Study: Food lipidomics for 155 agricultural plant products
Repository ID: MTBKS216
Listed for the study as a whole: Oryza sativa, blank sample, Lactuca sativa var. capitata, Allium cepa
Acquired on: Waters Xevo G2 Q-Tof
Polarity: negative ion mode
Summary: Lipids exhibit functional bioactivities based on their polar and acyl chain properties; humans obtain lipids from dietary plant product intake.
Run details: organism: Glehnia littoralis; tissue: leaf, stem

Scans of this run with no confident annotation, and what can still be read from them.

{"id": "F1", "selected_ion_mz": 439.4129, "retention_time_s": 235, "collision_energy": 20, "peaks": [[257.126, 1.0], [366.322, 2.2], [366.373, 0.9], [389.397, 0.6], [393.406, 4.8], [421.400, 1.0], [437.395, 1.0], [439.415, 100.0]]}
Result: Best ion formula, uncertain: C28H55O3-. A better scan would help confirm this.

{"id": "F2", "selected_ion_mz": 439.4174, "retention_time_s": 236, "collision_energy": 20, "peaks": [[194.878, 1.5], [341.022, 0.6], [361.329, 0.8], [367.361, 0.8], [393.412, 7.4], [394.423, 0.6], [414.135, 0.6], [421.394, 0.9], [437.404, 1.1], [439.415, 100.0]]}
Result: Best ion formula, uncertain: C28H55O3-. Likely class: Fatty Acyls. (p = 0.75).
Peak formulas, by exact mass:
393.412 C27H53O- (loss of CH2O2)
439.415 C28H55O3- precursor

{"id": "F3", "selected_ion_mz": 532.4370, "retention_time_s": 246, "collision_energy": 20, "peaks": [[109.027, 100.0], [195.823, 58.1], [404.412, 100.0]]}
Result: The ion is C33H58NO4-. This ion alone may not settle the call. Some main peaks are unassigned, so the spectrum may be mixed.

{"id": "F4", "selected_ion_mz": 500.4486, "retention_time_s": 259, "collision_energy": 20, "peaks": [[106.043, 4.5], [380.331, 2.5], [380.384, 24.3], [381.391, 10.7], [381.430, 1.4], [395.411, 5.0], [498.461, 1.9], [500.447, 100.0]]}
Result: Best ion formula, uncertain: C33H58NO2-. A better scan would help confirm this.

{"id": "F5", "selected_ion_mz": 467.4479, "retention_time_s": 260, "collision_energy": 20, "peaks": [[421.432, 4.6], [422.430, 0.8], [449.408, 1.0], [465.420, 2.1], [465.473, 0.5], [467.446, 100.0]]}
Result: Best ion formula, uncertain: C30H59O3-. A better scan would help confirm this.

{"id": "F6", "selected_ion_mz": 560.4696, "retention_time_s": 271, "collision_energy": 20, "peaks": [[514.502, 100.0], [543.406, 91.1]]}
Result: The ion is C35H62NO4-. This ion alone may not settle the call. Some main peaks are unassigned, so the spectrum may be mixed.

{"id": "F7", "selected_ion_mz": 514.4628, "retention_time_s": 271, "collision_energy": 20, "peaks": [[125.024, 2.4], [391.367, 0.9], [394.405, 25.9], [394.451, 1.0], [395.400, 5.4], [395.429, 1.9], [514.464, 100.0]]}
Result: Tentatively N-[2-(4-hydroxyphenyl)ethyl]hexacosanamide, CCCCCCCCCCCCCCCCCCCCCCCCCC(=O)NCCc1ccc(O)cc1 or a related isomer (C34H61NO2, [M-H]-). Likely class: Phenols. A better scan would help confirm this. (p = 0.51).
Candidates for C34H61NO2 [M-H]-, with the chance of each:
N-[2-(4-hydroxyphenyl)ethyl]hexacosanamide, CCCCCCCCCCCCCCCCCCCCCCCCCC(=O)NCCc1ccc(O)cc1: 0.51
not listed: 0.49
Peak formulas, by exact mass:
394.405 C26H52NO-
514.464 C34H60NO2- precursor

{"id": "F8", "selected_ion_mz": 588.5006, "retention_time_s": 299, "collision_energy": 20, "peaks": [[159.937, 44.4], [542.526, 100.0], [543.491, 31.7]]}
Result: The ion is C37H66NO4-. This ion alone may not settle the call. Some main peaks are unassigned, so the spectrum may be mixed.

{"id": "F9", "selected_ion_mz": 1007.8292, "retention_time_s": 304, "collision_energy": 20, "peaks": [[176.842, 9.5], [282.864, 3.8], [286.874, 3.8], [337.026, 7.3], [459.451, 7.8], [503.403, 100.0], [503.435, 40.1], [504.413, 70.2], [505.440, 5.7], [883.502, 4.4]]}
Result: The ion is C64H111O8-. This ion alone may not settle the call.

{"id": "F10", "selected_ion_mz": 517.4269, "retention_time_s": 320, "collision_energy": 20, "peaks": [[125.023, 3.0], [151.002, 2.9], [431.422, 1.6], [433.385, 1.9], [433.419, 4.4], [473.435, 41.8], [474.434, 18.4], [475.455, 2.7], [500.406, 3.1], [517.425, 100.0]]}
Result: Likely formula C33H58O4 ([M-H]-, ion C33H57O4-). A better scan would help confirm this. (p = 0.92).
Candidates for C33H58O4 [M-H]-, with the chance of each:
CCCCCCCCCCCCCCCCCCCCCCCCCCC(=O)c1c(O)cc(O)cc1O (in silico): 0.13
not listed: 0.87
Peak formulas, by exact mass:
125.023 C6H5O3-
433.385 C32H49- (loss of CH8O4)
473.435 C32H57O2- (loss of CO2)
517.425 C33H57O4- precursor

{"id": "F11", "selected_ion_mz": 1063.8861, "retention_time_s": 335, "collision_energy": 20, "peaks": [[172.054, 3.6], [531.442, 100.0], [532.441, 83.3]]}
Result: Best ion formula, uncertain: C68H119O8-. This ion alone may not settle the call. Some main peaks are unassigned, so the spectrum may be mixed.

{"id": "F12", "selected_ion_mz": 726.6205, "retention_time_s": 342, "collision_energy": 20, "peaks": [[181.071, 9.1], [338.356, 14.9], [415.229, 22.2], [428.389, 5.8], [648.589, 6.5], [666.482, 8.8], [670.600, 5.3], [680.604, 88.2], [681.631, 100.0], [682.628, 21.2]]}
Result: The ion is C43H84NO7-. Likely class: Sphingolipids. A better scan would help confirm this. (p = 0.98).
Peak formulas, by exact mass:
181.071 C6H13O6-
648.589 C41H78NO4- (loss of C2H6O3)
670.600 C40H80NO6- (loss of C3H4O)
682.628 C42H84NO5- (loss of CO2)

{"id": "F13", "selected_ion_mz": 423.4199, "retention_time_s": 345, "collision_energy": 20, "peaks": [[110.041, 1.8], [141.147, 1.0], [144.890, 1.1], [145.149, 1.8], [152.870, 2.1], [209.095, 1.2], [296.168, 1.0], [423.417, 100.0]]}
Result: The ion is C28H55O2-. A better scan would help confirm this.

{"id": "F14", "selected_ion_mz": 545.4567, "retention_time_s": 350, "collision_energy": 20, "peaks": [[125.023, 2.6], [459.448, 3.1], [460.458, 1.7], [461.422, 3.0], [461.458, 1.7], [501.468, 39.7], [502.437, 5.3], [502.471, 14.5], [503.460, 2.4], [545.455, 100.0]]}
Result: Likely formula C35H62O4 ([M-H]-, ion C35H61O4-). A better scan would help confirm this. (p = 0.91).
Candidates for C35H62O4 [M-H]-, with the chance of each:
CCCCCCCCCCCCCCCCCCCCCCCCCCCCC(=O)c1c(O)cc(O)cc1O (in silico): 0.16
not listed: 0.84
Peak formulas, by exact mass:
501.468 C34H61O2- (loss of CO2)
545.455 C35H61O4- precursor

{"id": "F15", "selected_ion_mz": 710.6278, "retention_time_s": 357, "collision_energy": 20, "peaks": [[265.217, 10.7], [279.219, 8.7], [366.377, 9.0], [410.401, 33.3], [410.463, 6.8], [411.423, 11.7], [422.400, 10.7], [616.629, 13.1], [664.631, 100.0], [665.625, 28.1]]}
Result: The ion is C43H84NO6-.

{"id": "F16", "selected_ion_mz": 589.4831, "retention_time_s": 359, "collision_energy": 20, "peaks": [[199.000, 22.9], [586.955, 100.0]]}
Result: Best ion formula, uncertain: C37H65O5-. This ion alone may not settle the call. Some main peaks are unassigned, so the spectrum may be mixed.

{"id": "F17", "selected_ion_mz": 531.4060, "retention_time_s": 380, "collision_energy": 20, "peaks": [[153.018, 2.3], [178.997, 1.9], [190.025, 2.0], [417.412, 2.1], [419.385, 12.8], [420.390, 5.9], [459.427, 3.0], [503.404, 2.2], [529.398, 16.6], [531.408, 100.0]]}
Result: Best ion formula, uncertain: C33H55O5-. A better scan would help confirm this.

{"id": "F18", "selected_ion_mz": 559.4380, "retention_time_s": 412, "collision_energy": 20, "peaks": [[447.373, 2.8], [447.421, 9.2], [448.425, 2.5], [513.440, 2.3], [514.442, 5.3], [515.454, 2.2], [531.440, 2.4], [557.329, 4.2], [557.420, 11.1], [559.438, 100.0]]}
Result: Best ion formula, uncertain: C35H59O5-. A better scan would help confirm this.

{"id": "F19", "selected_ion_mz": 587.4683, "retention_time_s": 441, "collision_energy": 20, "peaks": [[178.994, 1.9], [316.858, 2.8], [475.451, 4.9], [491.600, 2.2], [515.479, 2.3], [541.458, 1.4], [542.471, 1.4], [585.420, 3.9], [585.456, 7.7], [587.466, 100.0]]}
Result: Best ion formula, uncertain: C37H63O5-.
